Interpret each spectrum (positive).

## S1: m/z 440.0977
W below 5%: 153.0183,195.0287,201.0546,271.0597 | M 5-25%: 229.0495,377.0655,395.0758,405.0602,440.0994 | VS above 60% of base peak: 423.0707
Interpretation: Assigned ions: 423.0707 C22H15O9+, 405.0602 C22H13O8+, 395.0758 C21H15O8+, 377.0655 C21H13O7+, 229.0495 C13H9O4+, 195.0287 C9H7O5+. Tentative composition C22H18NO9+. Retention time: 4.4 min.

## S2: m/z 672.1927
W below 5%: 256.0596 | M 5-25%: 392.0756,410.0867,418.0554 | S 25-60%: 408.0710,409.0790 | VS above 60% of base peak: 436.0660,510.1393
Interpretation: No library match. Tentative formulas, best first: C32H34NO15+ (score 0.53, explains 100%). Top candidate: [M+NH4]+ of C32H30O15. Under C32H34NO15+: peaks explained: 510.1393 C26H24NO10+, 436.0660 C22H14NO9+, 409.0790 C18H17O11+, 408.0710 C21H14NO8+. Mass differences fit C6H10O5 to 510.1393. Retention time: 4.3 min.

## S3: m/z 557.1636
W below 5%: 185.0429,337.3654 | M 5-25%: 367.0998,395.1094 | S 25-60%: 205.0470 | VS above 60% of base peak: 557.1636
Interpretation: Peaks explained: 395.1094 C20H20NaO7+, 367.0998 C15H20NaO9+, 205.0470 C9H10NaO4+. Tentative composition C26H30NaO12+. Retention time: 4.3 min.

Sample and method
Organism or sample type: Calathea
Instrument: Orbitrap Fusion
Run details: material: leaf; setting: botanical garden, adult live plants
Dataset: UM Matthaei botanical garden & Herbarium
